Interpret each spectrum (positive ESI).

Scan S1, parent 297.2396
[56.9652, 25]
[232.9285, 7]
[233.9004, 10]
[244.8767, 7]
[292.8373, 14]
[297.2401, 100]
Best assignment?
Likely inorganic or metal-containing ion. This scan alone may not settle the call. Confidence 0.78. Eluted at 413 s.

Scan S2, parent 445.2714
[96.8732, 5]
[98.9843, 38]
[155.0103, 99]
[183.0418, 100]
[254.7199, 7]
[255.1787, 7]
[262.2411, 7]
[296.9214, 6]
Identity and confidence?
Ion formula probably C23H42O6P+. Another ion of the same compound would help confirm this. Confidence 0.53. Eluted at 425 s.
Peak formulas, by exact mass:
- m/z 98.9843 H4O4P+
- m/z 155.0103 C3H8O5P+
- m/z 183.0418 C5H12O5P+

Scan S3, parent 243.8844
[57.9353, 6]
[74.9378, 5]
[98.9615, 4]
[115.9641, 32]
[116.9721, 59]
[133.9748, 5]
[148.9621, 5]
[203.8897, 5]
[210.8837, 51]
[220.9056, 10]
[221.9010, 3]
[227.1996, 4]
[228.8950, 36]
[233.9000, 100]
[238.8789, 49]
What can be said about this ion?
Likely inorganic or metal-containing ion. Confidence 0.80. Eluted at 413 s.

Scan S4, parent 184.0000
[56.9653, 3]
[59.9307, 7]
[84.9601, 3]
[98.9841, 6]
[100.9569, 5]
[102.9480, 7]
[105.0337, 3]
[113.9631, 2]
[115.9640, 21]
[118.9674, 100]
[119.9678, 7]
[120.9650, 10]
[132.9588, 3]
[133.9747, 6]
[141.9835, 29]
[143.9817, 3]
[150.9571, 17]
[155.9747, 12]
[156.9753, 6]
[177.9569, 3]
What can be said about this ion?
Likely inorganic or metal-containing ion. Confidence 0.80. Eluted at 423 s.

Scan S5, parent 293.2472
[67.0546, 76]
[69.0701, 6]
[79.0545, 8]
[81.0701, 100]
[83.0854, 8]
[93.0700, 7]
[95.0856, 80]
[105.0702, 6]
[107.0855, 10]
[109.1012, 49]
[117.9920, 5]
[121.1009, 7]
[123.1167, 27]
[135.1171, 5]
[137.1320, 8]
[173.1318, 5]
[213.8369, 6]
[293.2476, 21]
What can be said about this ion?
Tentatively the lipid FA 18:3 methyl ester (C19H32O2, [M+H]+). Confidence 0.54. Eluted at 425 s.
Peak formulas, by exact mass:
- m/z 67.0546 C5H7+
- m/z 69.0701 C5H9+
- m/z 79.0545 C6H7+
- m/z 81.0701 C6H9+
- m/z 83.0854 C6H11+
- m/z 93.0700 C7H9+
- m/z 95.0856 C7H11+
- m/z 105.0702 C8H9+
- m/z 107.0855 C8H11+
- m/z 109.1012 C8H13+
- m/z 121.1009 C9H13+
- m/z 123.1167 C9H15+
- m/z 135.1171 C10H15+
- m/z 137.1320 C10H17+
- m/z 293.2476 precursor

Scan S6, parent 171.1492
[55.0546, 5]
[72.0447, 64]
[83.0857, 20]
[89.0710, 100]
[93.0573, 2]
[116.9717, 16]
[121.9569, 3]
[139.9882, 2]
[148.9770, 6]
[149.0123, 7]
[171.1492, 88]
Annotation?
Tentatively 3-Cyclohexyl-1,1-dimethylurea, CN(C)C(=O)NC1CCCCC1 (C9H18N2O, [M+H]+). Confidence 0.58. Eluted at 422 s.
Peak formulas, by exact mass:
- m/z 55.0546 C4H7+
- m/z 72.0447 C3H6NO+
- m/z 83.0857 C6H11+
- m/z 89.0710 C3H9N2O+
- m/z 171.1492 precursor
Chance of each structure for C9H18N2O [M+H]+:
- 3-Cyclohexyl-1,1-dimethylurea, CN(C)C(=O)NC1CCCCC1 58%
- something else 42%

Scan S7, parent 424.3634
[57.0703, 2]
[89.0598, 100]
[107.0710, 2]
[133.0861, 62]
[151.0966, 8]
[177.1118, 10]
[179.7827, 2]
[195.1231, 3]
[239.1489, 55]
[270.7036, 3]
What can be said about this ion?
Likely Laureth-5, CCCCCCCCCCCCOCCOCCOCCOCCOCCO or a close isomer (C22H46O6, [M+NH4]+). Likely class: Organooxygen compounds. Confidence 0.78. Eluted at 409 s.
Peak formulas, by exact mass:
- m/z 151.0966 C6H15O4+
- m/z 239.1489 C10H23O6+
Chance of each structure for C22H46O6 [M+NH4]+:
- Laureth-5, CCCCCCCCCCCCOCCOCCOCCOCCOCCO 49%
- CCCCCCCCCCC(C)OCCOCCOCCOCCOCCO 17%
- CCCCCCCCCC(CC)OCCOCCOCCOCCOCCO 9%
- CCCCCCCC(CCCC)OCCOCCOCCOCCOCCO 4%
- something else 21%

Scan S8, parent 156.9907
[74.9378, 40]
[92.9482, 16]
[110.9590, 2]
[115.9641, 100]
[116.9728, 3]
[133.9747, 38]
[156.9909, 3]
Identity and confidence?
Likely inorganic or metal-containing ion. Confidence 0.80. Eluted at 415 s.

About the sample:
Source: Mus musculus
Acquired on: Q Exactive
Preparation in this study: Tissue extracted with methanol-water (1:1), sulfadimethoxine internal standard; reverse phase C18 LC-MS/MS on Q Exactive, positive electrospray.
This injection: material: liver; extract: methanol-water (1:1); method: reverse phase C18, positive ESI, Q Exactive
Project: ABX 3D Mouse Plates 1-16
